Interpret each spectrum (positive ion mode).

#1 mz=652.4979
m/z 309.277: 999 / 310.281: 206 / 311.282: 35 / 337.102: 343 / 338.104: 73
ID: [M+NH4]+ of C34H66O10; a weak lead is CCCCCCCCC=CCCCCCCCC(=O)OCCOCCOCCOCCOCCOCCOCCOCCO or something close to it. Class: Fatty Acyls. Retention 532 s.
Chance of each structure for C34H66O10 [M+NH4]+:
CCCCCCCCC=CCCCCCCCC(=O)OCCOCCOCCOCCOCCOCCOCCOCCO, p=59%
not listed, p=41%
Fragment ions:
m/z 309.277 C20H37O2+

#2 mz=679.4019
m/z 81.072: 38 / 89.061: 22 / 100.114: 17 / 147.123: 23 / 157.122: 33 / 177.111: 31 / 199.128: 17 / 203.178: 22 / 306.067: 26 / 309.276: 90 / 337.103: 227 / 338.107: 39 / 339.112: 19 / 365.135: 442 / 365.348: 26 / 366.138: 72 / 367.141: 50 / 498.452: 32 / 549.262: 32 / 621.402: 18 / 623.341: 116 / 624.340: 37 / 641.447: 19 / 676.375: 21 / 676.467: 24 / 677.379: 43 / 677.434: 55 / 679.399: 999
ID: Precursor loses C4H8 to 623.341. Low-mass fragments fit 157.122 C9H17O2+, 147.123 C5H15N4O+. No confident formula. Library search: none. Retention 556 s.

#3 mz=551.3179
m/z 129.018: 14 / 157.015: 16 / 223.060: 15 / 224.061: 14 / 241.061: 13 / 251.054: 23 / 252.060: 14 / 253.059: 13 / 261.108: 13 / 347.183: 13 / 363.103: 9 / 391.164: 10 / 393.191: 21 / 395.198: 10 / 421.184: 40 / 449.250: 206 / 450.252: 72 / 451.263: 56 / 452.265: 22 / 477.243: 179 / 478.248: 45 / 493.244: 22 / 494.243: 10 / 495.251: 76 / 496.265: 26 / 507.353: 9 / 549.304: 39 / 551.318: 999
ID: C28H48NaO9+; most likely C28H48O9 as [M+Na]+. No structure assigned. This ion alone may not settle the call. Retention 525 s.
Fragment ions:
m/z 129.018 C5H5O4+
m/z 223.060 C11H11O5+
m/z 251.054 C12H11O6+
m/z 261.108 C13H18NaO4+
m/z 347.183 C18H28NaO5+
m/z 421.184 C20H30NaO8+ (C8H18O lost)
m/z 451.263 C23H40NaO7+ (C5H8O2 lost)
m/z 477.243 C24H38NaO8+ (C4H10O lost)
m/z 496.265 C24H41NaO9+•
m/z 551.318 C28H48NaO9+ precursor

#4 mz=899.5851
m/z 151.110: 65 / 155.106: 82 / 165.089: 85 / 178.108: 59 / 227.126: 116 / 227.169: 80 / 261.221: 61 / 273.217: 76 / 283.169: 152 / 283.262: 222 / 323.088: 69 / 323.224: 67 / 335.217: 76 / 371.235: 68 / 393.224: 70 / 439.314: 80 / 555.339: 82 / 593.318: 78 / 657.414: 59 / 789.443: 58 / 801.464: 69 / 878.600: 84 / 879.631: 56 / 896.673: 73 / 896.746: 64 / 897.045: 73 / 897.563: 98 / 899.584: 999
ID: Low-mass fragments fit 155.106 C9H15O2+. No confident formula. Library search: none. Retention 545 s.

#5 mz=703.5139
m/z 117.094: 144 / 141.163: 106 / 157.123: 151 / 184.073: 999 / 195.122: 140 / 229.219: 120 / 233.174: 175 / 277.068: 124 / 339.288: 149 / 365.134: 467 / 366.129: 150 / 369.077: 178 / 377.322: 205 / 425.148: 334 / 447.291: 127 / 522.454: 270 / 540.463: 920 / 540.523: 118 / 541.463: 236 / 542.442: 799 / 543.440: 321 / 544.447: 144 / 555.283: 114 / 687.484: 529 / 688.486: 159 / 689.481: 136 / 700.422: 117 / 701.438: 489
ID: Precursor loses C6H10O5 to 541.463. Low-mass fragments fit 157.123 C9H17O2+, 141.163 C10H21+. No confident formula. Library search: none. Retention 556 s.

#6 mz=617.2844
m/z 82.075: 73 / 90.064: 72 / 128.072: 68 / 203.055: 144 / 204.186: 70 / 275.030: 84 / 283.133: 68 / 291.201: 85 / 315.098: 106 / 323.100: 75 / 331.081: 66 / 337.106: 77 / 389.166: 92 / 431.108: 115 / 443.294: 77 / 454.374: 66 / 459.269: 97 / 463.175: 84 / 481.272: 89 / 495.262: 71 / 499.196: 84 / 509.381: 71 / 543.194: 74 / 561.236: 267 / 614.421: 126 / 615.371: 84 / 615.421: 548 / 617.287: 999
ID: No confident formula. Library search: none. Retention 517 s.

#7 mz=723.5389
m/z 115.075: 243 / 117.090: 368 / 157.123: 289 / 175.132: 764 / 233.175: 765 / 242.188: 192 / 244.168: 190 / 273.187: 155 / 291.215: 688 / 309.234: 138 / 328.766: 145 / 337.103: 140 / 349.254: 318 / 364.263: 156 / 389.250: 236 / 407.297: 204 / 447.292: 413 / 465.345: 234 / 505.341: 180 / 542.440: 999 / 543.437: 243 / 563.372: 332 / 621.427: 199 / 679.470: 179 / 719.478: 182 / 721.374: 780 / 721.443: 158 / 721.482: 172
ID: Ion formula probably C42H75O9+. This ion alone may not settle the call. Retention 555 s.

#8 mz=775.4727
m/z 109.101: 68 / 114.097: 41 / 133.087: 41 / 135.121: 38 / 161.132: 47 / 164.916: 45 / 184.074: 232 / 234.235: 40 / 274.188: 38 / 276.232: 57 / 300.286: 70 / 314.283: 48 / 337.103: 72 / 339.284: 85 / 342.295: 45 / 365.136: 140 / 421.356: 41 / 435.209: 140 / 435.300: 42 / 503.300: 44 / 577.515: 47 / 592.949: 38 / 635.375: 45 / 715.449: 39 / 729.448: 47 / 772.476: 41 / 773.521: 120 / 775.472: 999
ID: Low-mass fragments fit 161.132 C12H17+, 109.101 C8H13+. No confident formula. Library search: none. Retention 521 s.

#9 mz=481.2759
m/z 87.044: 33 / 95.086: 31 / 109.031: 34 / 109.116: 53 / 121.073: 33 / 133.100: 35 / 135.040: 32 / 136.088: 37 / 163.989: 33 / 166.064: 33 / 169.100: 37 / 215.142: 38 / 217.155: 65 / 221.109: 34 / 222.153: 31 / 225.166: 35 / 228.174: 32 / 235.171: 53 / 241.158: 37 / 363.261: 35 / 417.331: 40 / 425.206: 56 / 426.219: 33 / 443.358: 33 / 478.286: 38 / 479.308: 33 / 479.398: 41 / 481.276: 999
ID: Ion formula probably C24H42NaO8+. This ion alone may not settle the call. Retention 515 s.

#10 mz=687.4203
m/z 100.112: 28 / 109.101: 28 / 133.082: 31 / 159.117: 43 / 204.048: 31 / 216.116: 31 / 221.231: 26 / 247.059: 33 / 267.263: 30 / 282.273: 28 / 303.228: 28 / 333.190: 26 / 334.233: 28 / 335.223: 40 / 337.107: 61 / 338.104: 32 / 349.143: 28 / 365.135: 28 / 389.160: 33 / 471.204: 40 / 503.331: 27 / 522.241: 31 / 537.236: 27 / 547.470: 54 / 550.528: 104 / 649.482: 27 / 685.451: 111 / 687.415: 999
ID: Low-mass fragments fit 159.117 C12H15+, 109.101 C8H13+, 100.112 C6H14N+. No confident formula. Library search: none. Retention 534 s.

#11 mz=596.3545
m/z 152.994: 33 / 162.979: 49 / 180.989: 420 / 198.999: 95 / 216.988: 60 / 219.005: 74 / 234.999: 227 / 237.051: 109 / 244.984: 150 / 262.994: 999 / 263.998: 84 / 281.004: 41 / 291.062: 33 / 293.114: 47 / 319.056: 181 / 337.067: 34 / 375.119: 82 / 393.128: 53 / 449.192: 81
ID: Ion formula probably C28H55NO10P+. Retention 515 s.
Fragment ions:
m/z 162.979 C4H4O5P+
m/z 180.989 C4H6O6P+
m/z 198.999 C4H8O7P+
m/z 216.988 C7H6O6P+
m/z 219.005 C7H8O6P+
m/z 234.999 C7H8O7P+
m/z 237.051 C8H14O6P+
m/z 244.984 C8H6O7P+
m/z 262.994 C8H8O8P+
m/z 281.004 C8H10O9P+
m/z 293.114 C12H22O6P+
m/z 319.056 C12H16O8P+

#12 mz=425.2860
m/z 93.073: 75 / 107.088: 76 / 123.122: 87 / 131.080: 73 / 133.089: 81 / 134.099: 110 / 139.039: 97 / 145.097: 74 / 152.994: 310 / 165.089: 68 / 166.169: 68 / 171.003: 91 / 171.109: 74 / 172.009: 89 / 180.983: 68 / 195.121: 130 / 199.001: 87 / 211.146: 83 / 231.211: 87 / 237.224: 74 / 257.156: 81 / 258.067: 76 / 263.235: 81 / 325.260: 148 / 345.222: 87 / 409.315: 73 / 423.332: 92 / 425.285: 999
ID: Ion formula probably C22H42NaO6+. This scan alone may not settle the call. Retention 513 s.

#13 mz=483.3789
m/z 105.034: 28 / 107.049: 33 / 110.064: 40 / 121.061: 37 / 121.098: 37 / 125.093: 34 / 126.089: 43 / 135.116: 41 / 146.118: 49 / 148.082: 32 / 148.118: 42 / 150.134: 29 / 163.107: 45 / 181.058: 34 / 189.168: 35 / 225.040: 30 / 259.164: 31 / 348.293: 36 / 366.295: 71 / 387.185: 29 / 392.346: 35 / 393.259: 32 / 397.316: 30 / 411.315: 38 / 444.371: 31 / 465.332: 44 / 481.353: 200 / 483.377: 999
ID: Ion formula probably C30H52NaO3+. This scan alone may not settle the call. Retention 537 s.

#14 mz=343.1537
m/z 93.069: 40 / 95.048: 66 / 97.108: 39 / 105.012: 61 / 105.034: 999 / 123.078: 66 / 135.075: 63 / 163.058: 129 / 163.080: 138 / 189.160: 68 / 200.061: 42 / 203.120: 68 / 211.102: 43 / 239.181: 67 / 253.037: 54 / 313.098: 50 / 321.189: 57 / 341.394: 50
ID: [M+H]+ of C20H22O5; a weak lead is Di(propylene glycol) dibenzoate, CC(COCC(C)OC(=O)c1ccccc1)OC(=O)c1ccccc1 or something close to it. This scan alone may not settle the call. Retention 510 s.
Chance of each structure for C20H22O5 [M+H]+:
Di(propylene glycol) dibenzoate, CC(COCC(C)OC(=O)c1ccccc1)OC(=O)c1ccccc1, p=39%
3-(2-benzoyloxypropoxy)propyl benzoate, CC(COCCCOC(=O)c1ccccc1)OC(=O)c1ccccc1, p=9%
2-(2-benzoyloxypropoxy)propyl benzoate, CC(COC(=O)c1ccccc1)OCC(C)OC(=O)c1ccccc1, p=8%
not listed, p=44%
Fragment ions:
m/z 105.034 C7H5O+

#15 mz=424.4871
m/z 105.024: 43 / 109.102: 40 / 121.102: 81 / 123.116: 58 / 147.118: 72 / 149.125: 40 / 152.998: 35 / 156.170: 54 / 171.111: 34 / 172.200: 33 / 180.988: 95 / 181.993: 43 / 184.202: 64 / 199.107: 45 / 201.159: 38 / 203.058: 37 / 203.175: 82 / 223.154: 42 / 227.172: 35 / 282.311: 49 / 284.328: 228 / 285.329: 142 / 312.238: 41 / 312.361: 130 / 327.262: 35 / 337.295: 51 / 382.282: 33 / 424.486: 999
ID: Ion formula probably C29H62N+. Retention 550 s.

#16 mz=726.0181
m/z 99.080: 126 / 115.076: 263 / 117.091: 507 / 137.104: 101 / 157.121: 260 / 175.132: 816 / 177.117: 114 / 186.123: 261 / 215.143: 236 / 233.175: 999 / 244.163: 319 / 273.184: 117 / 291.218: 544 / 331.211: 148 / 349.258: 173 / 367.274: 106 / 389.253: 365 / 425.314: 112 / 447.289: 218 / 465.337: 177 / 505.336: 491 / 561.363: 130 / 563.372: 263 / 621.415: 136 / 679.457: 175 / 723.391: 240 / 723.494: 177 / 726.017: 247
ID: Low-mass fragments fit 117.091 C6H13O2+, 99.080 C6H11O+. No confident formula. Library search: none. Retention 559 s.

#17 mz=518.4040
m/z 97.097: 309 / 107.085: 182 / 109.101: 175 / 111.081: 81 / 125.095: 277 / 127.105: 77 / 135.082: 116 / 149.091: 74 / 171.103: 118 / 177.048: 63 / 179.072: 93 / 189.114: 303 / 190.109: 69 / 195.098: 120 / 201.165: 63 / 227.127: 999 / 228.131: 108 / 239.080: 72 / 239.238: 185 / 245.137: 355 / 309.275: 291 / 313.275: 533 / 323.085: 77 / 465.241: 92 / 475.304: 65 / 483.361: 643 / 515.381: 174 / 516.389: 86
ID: Ion formula C28H56NO7+; adduct and structure open. Retention 546 s.

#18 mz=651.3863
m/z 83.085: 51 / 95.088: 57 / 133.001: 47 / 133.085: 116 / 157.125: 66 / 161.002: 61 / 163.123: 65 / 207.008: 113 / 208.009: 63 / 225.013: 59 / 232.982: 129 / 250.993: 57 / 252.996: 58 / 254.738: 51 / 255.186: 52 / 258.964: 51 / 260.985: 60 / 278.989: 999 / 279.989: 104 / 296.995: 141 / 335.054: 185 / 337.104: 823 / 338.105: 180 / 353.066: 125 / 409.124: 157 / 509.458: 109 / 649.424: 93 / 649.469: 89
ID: Low-mass fragments fit 163.123 C10H15N2+, 83.085 C6H11+. No confident formula. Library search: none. Retention 553 s.

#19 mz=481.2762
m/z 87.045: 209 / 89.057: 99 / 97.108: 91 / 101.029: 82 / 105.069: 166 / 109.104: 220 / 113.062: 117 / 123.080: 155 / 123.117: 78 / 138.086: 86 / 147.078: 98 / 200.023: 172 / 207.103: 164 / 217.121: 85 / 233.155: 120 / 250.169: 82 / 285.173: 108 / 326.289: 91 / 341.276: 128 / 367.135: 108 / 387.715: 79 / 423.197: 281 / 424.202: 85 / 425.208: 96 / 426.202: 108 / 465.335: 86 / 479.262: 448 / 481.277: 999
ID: Ion formula probably C24H42NaO8+. This ion alone may not settle the call. Retention 518 s.

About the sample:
Source: Homo sapiens
Instrument: maXis
Study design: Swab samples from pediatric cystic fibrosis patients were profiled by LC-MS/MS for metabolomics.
Clinical group: pediatric cystic fibrosis
Method: maXis LC-MS/MS
Project: Pediatric CF samples
